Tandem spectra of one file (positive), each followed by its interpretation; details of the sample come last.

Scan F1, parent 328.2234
peaks = {70.0654: (1.00, "C4H8N+"), 72.0810: (0.21, "C4H10N+"), 84.0808: (0.11, "C5H10N+"), 86.0965: (0.55, "C5H12N+"), 110.0714: (0.06, "C5H8N3+"), 116.0707: (0.32, "C5H10NO2+"), 120.0809: (0.49, "C8H10N+"), 129.1024: (0.10, "C6H13N2O+"), 183.1495: (0.53, "C10H19N2O+"), 184.1529: 0.06, 185.1651: (0.14, "C10H21N2O+"), 211.1443: (0.19, "C11H19N2O2+"), 231.1703: (0.05, "C11H23N2O3+ (loss of C5H7NO)"), 328.2229: (0.06, "C16H30N3O4+ precursor")}
Interpretation: C16H30N3O4+; most likely C16H29N3O4 as [M+H]+. No structure assigned. Likely class: Carboxylic acids and derivatives. tR 130 s.
Chance of each structure for C16H29N3O4 [M+H]+: 0.09 Ile-Val-Pro, CCC(C)C(N)C(=O)NC(C(=O)N1CCCC1C(=O)O)C(C)C | 0.07 Ile-Pro-Val, CCC(C)C(N)C(=O)N1CCCC1C(=O)NC(C(=O)O)C(C)C | 0.03 Val-Ile-Pro, CCC(C)C(NC(=O)C(N)C(C)C)C(=O)N1CCCC1C(=O)O | 0.81 other

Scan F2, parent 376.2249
peaks = {70.0654: (0.18, "C4H8N+"), 72.0811: (0.11, "C4H10N+"), 84.0809: (0.05, "C5H10N+"), 86.0965: (1.00, "C5H12N+"), 87.0998: 0.07, 116.0707: (0.30, "C5H10NO2+"), 120.0810: (0.31, "C8H10N+"), 129.1024: (0.07, "C6H13N2O+"), 150.0585: 0.04, 188.0708: (0.07, "C11H10NO2+"), 199.1809: (0.20, "C11H23N2O+"), 227.1752: (0.06, "C12H23N2O2+"), 233.1647: (0.15, "C14H21N2O+"), 263.1418: 0.05}
Interpretation: [M+H]+ of C20H29N3O4; a weak lead is Leu-Phe-Pro, CC(C)CC(N)C(=O)NC(Cc1ccccc1)C(=O)N1CCCC1C(=O)O or something close to it. tR 155 s.
Chance of each structure for C20H29N3O4 [M+H]+: 0.25 Leu-Phe-Pro, CC(C)CC(N)C(=O)NC(Cc1ccccc1)C(=O)N1CCCC1C(=O)O | 0.09 Ile-Phe-Pro, CCC(C)C(N)C(=O)NC(Cc1ccccc1)C(=O)N1CCCC1C(=O)O | 0.04 Phe-Leu-Pro, CC(C)CC(NC(=O)C(N)Cc1ccccc1)C(=O)N1CCCC1C(=O)O | 0.04 Phe-Ile-Pro, CCC(C)C(NC(=O)C(N)Cc1ccccc1)C(=O)N1CCCC1C(=O)O | 0.58 other

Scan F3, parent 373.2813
peaks = {70.0655: (0.11, "C4H8N+"), 72.0811: (0.09, "C4H10N+"), 84.0445: (0.06, "C4H6NO+"), 84.0809: (0.60, "C5H10N+"), 86.0965: (1.00, "C5H12N+"), 129.1024: (0.89, "C6H13N2O+"), 130.1058: 0.06, 148.0607: (0.15, "C5H10NO4+"), 197.1651: (0.06, "C11H21N2O+"), 199.1809: (0.33, "C11H23N2O+"), 227.1754: (0.11, "C12H23N2O2+"), 242.1862: (0.07, "C12H24N3O2+"), 261.1447: 0.07, 373.2809: (0.16, "C18H37N4O4+ precursor")}
Interpretation: [M+H]+ of C18H36N4O4; a weak lead is Lys-Ile-Leu, CCC(C)C(NC(=O)C(N)CCCCN)C(=O)NC(CC(C)C)C(=O)O or something close to it. Likely class: Polypeptides. tR 114 s.

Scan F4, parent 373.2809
peaks = {70.0654: (0.09, "C4H8N+"), 72.0810: (0.07, "C4H10N+"), 84.0808: (0.39, "C5H10N+"), 86.0965: (1.00, "C5H12N+"), 87.1000: 0.05, 129.1024: (0.79, "C6H13N2O+"), 130.1060: 0.06, 148.0606: (0.07, "C5H10NO4+"), 197.1654: (0.08, "C11H21N2O+"), 199.1809: (0.49, "C11H23N2O+"), 227.1752: (0.13, "C12H23N2O2+"), 242.1864: (0.05, "C12H24N3O2+"), 261.1442: 0.06, 373.2804: (0.12, "C18H37N4O4+ precursor")}
Interpretation: C18H37N4O4+; most likely C18H36N4O4 as [M+H]+. No structure assigned. Likely class: Polypeptides. tR 94 s.
Chance of each structure for C18H36N4O4 [M+H]+: 0.08 Lys-Leu-Leu, CC(C)CC(NC(=O)C(CC(C)C)NC(=O)C(N)CCCCN)C(=O)O | 0.04 Lys-Leu-Ile, CCC(C)C(NC(=O)C(CC(C)C)NC(=O)C(N)CCCCN)C(=O)O | 0.04 Lys-Ile-Leu, CCC(C)C(NC(=O)C(N)CCCCN)C(=O)NC(CC(C)C)C(=O)O | 0.04 Lys-Ile-Ile, CCC(C)C(NC(=O)C(NC(=O)C(N)CCCCN)C(C)CC)C(=O)O | 0.80 other

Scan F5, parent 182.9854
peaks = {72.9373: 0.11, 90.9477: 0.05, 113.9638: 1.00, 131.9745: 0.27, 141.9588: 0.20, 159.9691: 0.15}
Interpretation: Likely inorganic or metal-containing ion. tR 97 s.

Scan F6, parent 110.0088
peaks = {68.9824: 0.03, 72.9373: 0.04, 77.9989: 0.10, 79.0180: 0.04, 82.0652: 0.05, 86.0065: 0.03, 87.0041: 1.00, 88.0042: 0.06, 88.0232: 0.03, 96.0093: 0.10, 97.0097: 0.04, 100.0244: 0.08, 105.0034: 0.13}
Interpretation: Reads as magnesium adduct ion (MgC3H4NO2+). tR 103 s.

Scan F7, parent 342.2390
peaks = {70.0654: (0.49, "C4H8N+"), 72.0810: (0.13, "C4H10N+"), 84.0808: (0.14, "C5H10N+"), 86.0965: (1.00, "C5H12N+"), 87.0998: 0.05, 110.0713: (0.07, "C5H8N3+"), 116.0707: (0.49, "C5H10NO2+"), 117.0740: 0.03, 120.0809: (0.08, "C8H10N+"), 129.1024: (0.15, "C6H13N2O+"), 132.1022: (0.06, "C6H14NO2+"), 199.1808: (0.30, "C11H23N2O+"), 200.1843: 0.04, 227.1753: (0.10, "C12H23N2O2+")}
Interpretation: [M+H]+ of C17H31N3O4; a weak lead is Ile-Ile-Pro, CCC(C)C(N)C(=O)NC(C(=O)N1CCCC1C(=O)O)C(C)CC or something close to it. Likely class: Carboxylic acids and derivatives. tR 144 s.
Chance of each structure for C17H31N3O4 [M+H]+: 0.25 Ile-Ile-Pro, CCC(C)C(N)C(=O)NC(C(=O)N1CCCC1C(=O)O)C(C)CC | 0.08 Ile-Leu-Pro, CCC(C)C(N)C(=O)NC(CC(C)C)C(=O)N1CCCC1C(=O)O | 0.05 Leu-Ile-Pro, CCC(C)C(NC(=O)C(N)CC(C)C)C(=O)N1CCCC1C(=O)O | 0.05 Leu-Leu-Pro, CC(C)CC(N)C(=O)NC(CC(C)C)C(=O)N1CCCC1C(=O)O | 0.57 other

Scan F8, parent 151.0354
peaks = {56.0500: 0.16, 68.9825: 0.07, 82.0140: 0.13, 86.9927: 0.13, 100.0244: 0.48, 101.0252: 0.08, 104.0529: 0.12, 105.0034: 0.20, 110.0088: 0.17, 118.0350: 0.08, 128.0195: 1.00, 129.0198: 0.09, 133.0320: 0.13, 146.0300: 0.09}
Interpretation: Reads as magnesium adduct ion (MgC5H7N2O2+). tR 90 s.

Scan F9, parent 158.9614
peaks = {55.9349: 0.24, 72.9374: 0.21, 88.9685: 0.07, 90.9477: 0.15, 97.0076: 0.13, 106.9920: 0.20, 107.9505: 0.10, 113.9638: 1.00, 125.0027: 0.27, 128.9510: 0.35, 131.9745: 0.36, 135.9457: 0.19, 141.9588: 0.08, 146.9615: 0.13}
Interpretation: Likely inorganic or metal-containing ion. tR 88 s.

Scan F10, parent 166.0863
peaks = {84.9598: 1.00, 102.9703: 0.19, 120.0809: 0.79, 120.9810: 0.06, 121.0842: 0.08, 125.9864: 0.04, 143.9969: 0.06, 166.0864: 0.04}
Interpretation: Composition C9H12NO2+; not identified further. A better scan would help confirm this. Much of the strong signal is not assigned to this ion. tR 183 s.

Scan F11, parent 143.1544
peaks = {72.0810: (0.20, "C4H10N+ (loss of C4H9N)"), 79.0180: 0.10, 84.9598: 0.51, 85.0761: (0.08, "C4H9N2+ (loss of C4H10)"), 98.0965: (0.08, "C6H12N+ (loss of C2H7N)"), 99.0442: 0.05, 100.1121: (0.74, "C6H14N+ (loss of C2H5N)"), 102.9704: 0.09, 114.1153: 1.00, 115.1186: 0.06, 120.0238: 0.25, 121.9662: 0.06, 122.0194: 0.05, 143.1545: (0.13, "C8H19N2+ precursor")}
Interpretation: C8H19N2+; most likely C8H18N2 as [M+H]+. No structure assigned. tR 179 s.

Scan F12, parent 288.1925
peaks = {69.0702: 0.04, 70.0654: (0.06, "C4H8N+"), 72.0810: (0.16, "C4H10N+"), 84.0809: (0.05, "C5H10N+"), 86.0965: (1.00, "C5H12N+"), 87.0998: 0.06, 118.0864: (0.09, "C5H12NO2+"), 120.0809: 0.03, 129.1024: (0.19, "C6H13N2O+"), 143.1181: (0.32, "C7H15N2O+"), 171.1128: (0.14, "C8H15N2O2+"), 175.1079: (0.09, "C7H15N2O3+")}
Interpretation: [M+H]+ of C13H25N3O4; a weak lead is Ile-Gly-Val, CCC(C)C(N)C(=O)NCC(=O)NC(C(=O)O)C(C)C or something close to it. Likely class: Polypeptides. tR 124 s.
Chance of each structure for C13H25N3O4 [M+H]+: 0.56 Ile-Gly-Val, CCC(C)C(N)C(=O)NCC(=O)NC(C(=O)O)C(C)C | 0.06 Leu-Gly-Val, CC(C)CC(N)C(=O)NCC(=O)NC(C(=O)O)C(C)C | 0.38 other

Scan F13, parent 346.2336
peaks = {70.0654: 0.04, 72.0810: (0.05, "C4H10N+"), 86.0965: (1.00, "C5H12N+"), 87.0998: 0.05, 116.0707: (0.07, "C5H10NO2+"), 199.1809: (0.48, "C11H23N2O+"), 200.1844: 0.06, 215.1393: 0.04, 227.1753: (0.13, "C12H23N2O2+")}
Interpretation: [M+H]+ of C16H31N3O5; a weak lead is Leu-Leu-Thr, CC(C)CC(N)C(=O)NC(CC(C)C)C(=O)NC(C(=O)O)C(C)O or something close to it. Likely class: Polypeptides. tR 101 s.

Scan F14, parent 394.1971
peaks = {70.0654: (0.16, "C4H8N+"), 72.0810: (0.17, "C4H10N+"), 86.0965: (0.73, "C5H12N+"), 97.0648: (0.16, "C6H9O+"), 99.0442: (0.10, "C5H7O2+"), 120.0809: (1.00, "C8H10N+"), 121.0845: 0.10, 130.0656: (0.12, "C9H8N+"), 166.0864: (0.17, "C9H12NO2+"), 201.1237: (0.79, "C9H17N2O3+"), 218.0810: (0.13, "C12H12NO3+"), 235.1076: (0.82, "C12H15N2O3+"), 236.1110: 0.15, 263.1030: (0.10, "C13H15N2O4+")}
Interpretation: [M+H]+ of C19H27N3O6; a weak lead is Leu-Phe-Asp, CC(C)CC(N)C(=O)NC(Cc1ccccc1)C(=O)NC(CC(=O)O)C(=O)O or something close to it. tR 173 s.

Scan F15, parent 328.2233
peaks = {70.0654: (0.44, "C4H8N+"), 72.0810: (0.47, "C4H10N+"), 84.0445: (0.05, "C4H6NO+"), 84.0809: (0.19, "C5H10N+"), 86.0965: (1.00, "C5H12N+"), 87.0999: 0.05, 110.0714: (0.08, "C5H8N3+"), 116.0707: (0.86, "C5H10NO2+"), 120.0809: (0.06, "C8H10N+"), 129.1024: (0.15, "C6H13N2O+"), 185.1651: (0.51, "C10H21N2O+"), 186.1688: 0.06, 187.1444: (0.08, "C9H19N2O2+"), 213.1601: (0.17, "C11H21N2O2+")}
Interpretation: [M+H]+ of C16H29N3O4; a weak lead is Leu-Val-Pro, CC(C)CC(N)C(=O)NC(C(=O)N1CCCC1C(=O)O)C(C)C or something close to it. tR 118 s.
Chance of each structure for C16H29N3O4 [M+H]+: 0.10 Ile-Val-Pro, CCC(C)C(N)C(=O)NC(C(=O)N1CCCC1C(=O)O)C(C)C | 0.08 Val-Ile-Pro, CCC(C)C(NC(=O)C(N)C(C)C)C(=O)N1CCCC1C(=O)O | 0.06 Leu-Val-Pro, CC(C)CC(N)C(=O)NC(C(=O)N1CCCC1C(=O)O)C(C)C | 0.04 Val-Leu-Pro, CC(C)CC(NC(=O)C(N)C(C)C)C(=O)N1CCCC1C(=O)O | 0.72 other

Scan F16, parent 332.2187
peaks = {70.0654: (0.30, "C4H8N+"), 72.0810: (0.31, "C4H10N+"), 74.0603: (0.09, "C3H8NO+"), 84.0809: (0.26, "C5H10N+"), 86.0965: (0.55, "C5H12N+"), 101.0710: (0.10, "C4H9N2O+"), 110.0714: (0.12, "C5H8N3+"), 120.0810: (0.12, "C8H10N+"), 129.1025: (0.39, "C6H13N2O+"), 132.1023: (0.09, "C6H14NO2+"), 136.0758: (0.11, "C8H10NO+"), 157.1336: (0.15, "C8H17N2O+"), 173.1287: (1.00, "C8H17N2O2+"), 201.1238: (0.22, "C9H17N2O3+")}
Interpretation: C15H30N3O5+; most likely C15H29N3O5 as [M+H]+. No structure assigned. tR 118 s.
Chance of each structure for C15H29N3O5 [M+H]+: 0.30 Thr-Val-Ile, CCC(C)C(NC(=O)C(NC(=O)C(N)C(C)O)C(C)C)C(=O)O | 0.11 Thr-Val-Leu, CC(C)CC(NC(=O)C(NC(=O)C(N)C(C)O)C(C)C)C(=O)O | 0.59 other

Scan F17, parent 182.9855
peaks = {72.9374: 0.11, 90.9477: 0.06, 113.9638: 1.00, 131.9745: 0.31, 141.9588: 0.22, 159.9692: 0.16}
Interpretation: Likely inorganic or metal-containing ion. tR 107 s.

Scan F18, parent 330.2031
peaks = {70.0654: (1.00, "C4H8N+"), 72.0810: (0.44, "C4H10N+"), 84.0445: (0.14, "C4H6NO+"), 84.0810: (0.31, "C5H10N+"), 86.0965: (0.95, "C5H12N+"), 106.0500: (0.25, "C3H8NO3+"), 110.0715: (0.14, "C5H8N3+"), 116.0708: (0.74, "C5H10NO2+"), 129.1024: (0.39, "C6H13N2O+"), 183.0745: 0.16, 187.1443: (0.69, "C9H19N2O2+"), 215.1392: (0.19, "C10H19N2O3+"), 233.1495: (0.14, "C10H21N2O4+ (loss of C5H7NO)"), 312.1550: 0.14}
Interpretation: C15H28N3O5+; most likely C15H27N3O5 as [M+H]+. No structure assigned. Likely class: Carboxylic acids and derivatives. tR 98 s.
Chance of each structure for C15H27N3O5 [M+H]+: 0.10 Thr-Ile-Pro, CCC(C)C(NC(=O)C(N)C(C)O)C(=O)N1CCCC1C(=O)O | 0.07 Thr-Leu-Pro, CC(C)CC(NC(=O)C(N)C(C)O)C(=O)N1CCCC1C(=O)O | 0.83 other

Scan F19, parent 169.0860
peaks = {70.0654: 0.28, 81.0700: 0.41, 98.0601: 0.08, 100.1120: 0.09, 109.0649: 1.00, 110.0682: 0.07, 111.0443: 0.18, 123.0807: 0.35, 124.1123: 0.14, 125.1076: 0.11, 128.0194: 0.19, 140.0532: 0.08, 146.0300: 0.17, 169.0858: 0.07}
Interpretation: Precursor loses CH2O2 to 123.0807, C2H4O2 to 109.0649. Small ions: 123.0807 C8H11O+, 111.0443 C6H7O2+, 109.0649 C7H9O+, 98.0601 C5H8NO+, 81.0700 C6H9+. Formula: undetermined. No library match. tR 101 s.

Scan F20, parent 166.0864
peaks = {84.9598: 0.45, 102.9703: 0.08, 120.0810: (1.00, "C8H10N+ (loss of CH2O2)"), 121.0843: 0.08, 131.0494: 0.04, 140.0531: 0.11, 166.0863: (0.03, "C9H12NO2+ precursor")}
Interpretation: [M+H]+ of C9H11NO2; best candidate, uncertain: Phenylalanine, NC(Cc1ccccc1)C(=O)O. tR 105 s.
Chance of each structure for C9H11NO2 [M+H]+: 0.50 Phenylalanine, NC(Cc1ccccc1)C(=O)O | 0.50 other

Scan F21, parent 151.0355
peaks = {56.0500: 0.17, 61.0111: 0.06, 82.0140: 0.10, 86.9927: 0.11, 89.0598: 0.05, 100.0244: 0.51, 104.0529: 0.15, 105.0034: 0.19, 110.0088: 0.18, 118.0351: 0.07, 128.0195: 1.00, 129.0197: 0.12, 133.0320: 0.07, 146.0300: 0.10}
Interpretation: Reads as magnesium adduct ion (MgC5H7N2O2+). tR 104 s.

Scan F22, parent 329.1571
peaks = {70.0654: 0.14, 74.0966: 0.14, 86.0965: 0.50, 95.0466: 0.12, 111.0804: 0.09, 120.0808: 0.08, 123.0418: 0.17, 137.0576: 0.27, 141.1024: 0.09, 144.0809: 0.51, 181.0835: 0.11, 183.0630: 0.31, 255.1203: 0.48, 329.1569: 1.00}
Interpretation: Small ions: 144.0809 C10H10N+, 141.1024 C7H13N2O+, 120.0808 C8H10N+, 111.0804 C7H11O+, 86.0965 C5H12N+, 74.0966 C4H12N+, 70.0654 C4H8N+. Often a marker: 120.0808 (phenylalanine immonium), 86.0965 (leucine or isoleucine immonium), 70.0654 (proline immonium); isomers are possible. Formula candidates: C12H21N6O5+ (89% of fragment height). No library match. tR 179 s.

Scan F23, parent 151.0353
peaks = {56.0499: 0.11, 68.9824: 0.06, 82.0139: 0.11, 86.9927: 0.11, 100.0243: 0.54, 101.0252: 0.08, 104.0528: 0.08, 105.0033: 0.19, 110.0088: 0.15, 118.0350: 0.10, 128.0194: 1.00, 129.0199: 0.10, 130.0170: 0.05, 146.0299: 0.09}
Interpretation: Reads as magnesium adduct ion (MgC5H7N2O2+). tR 183 s.

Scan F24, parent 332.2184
peaks = {70.0654: (0.21, "C4H8N+"), 72.0810: (0.13, "C4H10N+"), 84.0808: (0.08, "C5H10N+"), 86.0965: (1.00, "C5H12N+"), 97.0649: (0.09, "C6H9O+"), 110.0714: (0.10, "C5H8N3+"), 116.0707: (0.10, "C5H10NO2+"), 120.0809: (0.15, "C8H10N+"), 129.1023: (0.10, "C6H13N2O+"), 132.1022: (0.13, "C6H14NO2+"), 173.1286: (0.40, "C8H17N2O2+"), 201.1237: (0.21, "C9H17N2O3+"), 219.1340: (0.16, "C9H19N2O4+"), 244.0455: 0.12}
Interpretation: Best ion formula, uncertain: C15H30N3O5+. tR 159 s.
Chance of each structure for C15H29N3O5 [M+H]+: 0.05 Ser-Ile-Ile, CCC(C)C(NC(=O)C(NC(=O)C(N)CO)C(C)CC)C(=O)O | 0.05 Leu-Ser-Ile, CCC(C)C(NC(=O)C(CO)NC(=O)C(N)CC(C)C)C(=O)O | 0.04 Ile-Ser-Ile, CCC(C)C(N)C(=O)NC(CO)C(=O)NC(C(=O)O)C(C)CC | 0.04 Ser-Leu-Leu, CC(C)CC(NC(=O)C(CC(C)C)NC(=O)C(N)CO)C(=O)O | 0.03 Leu-Ser-Leu, CC(C)CC(N)C(=O)NC(CO)C(=O)NC(CC(C)C)C(=O)O | 0.79 other

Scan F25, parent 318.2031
peaks = {70.0654: (0.98, "C4H8N+"), 72.0810: (0.95, "C4H10N+"), 84.0809: (0.23, "C5H10N+"), 86.0965: (0.89, "C5H12N+"), 87.0554: (0.12, "C3H7N2O+"), 110.0714: (0.20, "C5H8N3+"), 116.0708: (0.20, "C5H10NO2+"), 120.0809: (0.24, "C8H10N+"), 129.1024: (0.22, "C6H13N2O+"), 132.1022: (0.13, "C6H14NO2+"), 159.1128: (1.00, "C7H15N2O2+"), 173.1287: (0.52, "C8H17N2O2+"), 187.1080: (0.19, "C8H15N2O3+"), 245.0923: 0.12}
Interpretation: [M+H]+ of C14H27N3O5; a weak lead is Ser-Val-Leu, CC(C)CC(NC(=O)C(NC(=O)C(N)CO)C(C)C)C(=O)O or something close to it. Likely class: Carboxylic acids and derivatives. tR 117 s.
Chance of each structure for C14H27N3O5 [M+H]+: 0.20 Ser-Val-Ile, CCC(C)C(NC(=O)C(NC(=O)C(N)CO)C(C)C)C(=O)O | 0.15 Ser-Val-Leu, CC(C)CC(NC(=O)C(NC(=O)C(N)CO)C(C)C)C(=O)O | 0.07 Ser-Leu-Val, CC(C)CC(NC(=O)C(N)CO)C(=O)NC(C(=O)O)C(C)C | 0.58 other

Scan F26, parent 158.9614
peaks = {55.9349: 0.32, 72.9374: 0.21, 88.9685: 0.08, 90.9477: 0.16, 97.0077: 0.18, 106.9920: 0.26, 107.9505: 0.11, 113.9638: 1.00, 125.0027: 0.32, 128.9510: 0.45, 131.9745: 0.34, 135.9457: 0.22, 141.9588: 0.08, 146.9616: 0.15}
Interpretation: Likely inorganic or metal-containing ion. tR 110 s.

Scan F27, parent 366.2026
peaks = {60.0448: (0.06, "C2H6NO+"), 70.0654: (0.07, "C4H8N+"), 86.0965: (1.00, "C5H12N+"), 87.0998: 0.06, 120.0810: (0.20, "C8H10N+"), 129.1024: (0.06, "C6H13N2O+"), 150.0526: 0.06, 154.0839: 0.13, 166.0864: (0.28, "C9H12NO2+"), 173.1286: (0.23, "C8H17N2O2+"), 201.1238: (0.25, "C9H17N2O3+"), 207.1130: (0.13, "C11H15N2O2+"), 253.1183: (0.25, "C12H17N2O4+"), 253.1521: 0.41}
Interpretation: [M+H]+ of C18H27N3O5; a weak lead is Ile-Ser-Phe, CCC(C)C(N)C(=O)NC(CO)C(=O)NC(Cc1ccccc1)C(=O)O or something close to it. tR 159 s.
Chance of each structure for C18H27N3O5 [M+H]+: 0.51 Ile-Ser-Phe, CCC(C)C(N)C(=O)NC(CO)C(=O)NC(Cc1ccccc1)C(=O)O | 0.12 Leu-Ser-Phe, CC(C)CC(N)C(=O)NC(CO)C(=O)NC(Cc1ccccc1)C(=O)O | 0.37 other

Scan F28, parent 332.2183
peaks = {60.0448: (0.06, "C2H6NO+"), 86.0965: (0.34, "C5H12N+"), 87.0553: (0.08, "C3H7N2O+"), 120.0809: (0.05, "C8H10N+"), 128.1071: (0.08, "C7H14NO+"), 132.1021: 0.03, 173.1286: (1.00, "C8H17N2O2+"), 174.1319: 0.10, 201.1237: (0.14, "C9H17N2O3+")}
Interpretation: [M+H]+ of C15H29N3O5; a weak lead is Ser-Ile-Leu, CCC(C)C(NC(=O)C(N)CO)C(=O)NC(CC(C)C)C(=O)O or something close to it. Likely class: Carboxylic acids and derivatives. tR 149 s.
Chance of each structure for C15H29N3O5 [M+H]+: 0.16 Ser-Ile-Ile, CCC(C)C(NC(=O)C(NC(=O)C(N)CO)C(C)CC)C(=O)O | 0.10 Ser-Ile-Leu, CCC(C)C(NC(=O)C(N)CO)C(=O)NC(CC(C)C)C(=O)O | 0.04 Ser-Leu-Leu, CC(C)CC(NC(=O)C(CC(C)C)NC(=O)C(N)CO)C(=O)O | 0.04 Ser-Leu-Ile, CCC(C)C(NC(=O)C(CC(C)C)NC(=O)C(N)CO)C(=O)O | 0.66 other

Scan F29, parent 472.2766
peaks = {70.0654: (0.43, "C4H8N+"), 72.0811: (0.17, "C4H10N+"), 84.0445: (0.09, "C4H6NO+"), 84.0809: (0.44, "C5H10N+"), 86.0965: (0.48, "C5H12N+"), 102.0549: (0.08, "C4H8NO2+"), 110.0713: (0.07, "C5H8N3+"), 129.1025: (1.00, "C6H13N2O+"), 130.0503: (0.08, "C5H8NO3+"), 136.0760: (0.05, "C8H10NO+"), 141.0658: (0.05, "C6H9N2O2+"), 143.1181: (0.05, "C7H15N2O+"), 147.0764: (0.05, "C5H11N2O3+"), 192.0328: 0.21}
Interpretation: Best ion formula, uncertain: C21H38N5O7+. tR 106 s.

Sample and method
Sample origin: Bacteroides thetatiotaomicron
Mass spectrometer: Q Exactive
Preparation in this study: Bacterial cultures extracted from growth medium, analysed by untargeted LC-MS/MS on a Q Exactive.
This injection: treatment: no bile acids (control); time: 72 h; strain: G000011065 | Bacteroides thetaiotaomicron ATCC 29741; material: bacterial culture
Study: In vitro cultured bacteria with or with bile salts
Keywords: Bile acids, Mono-culture
MassIVE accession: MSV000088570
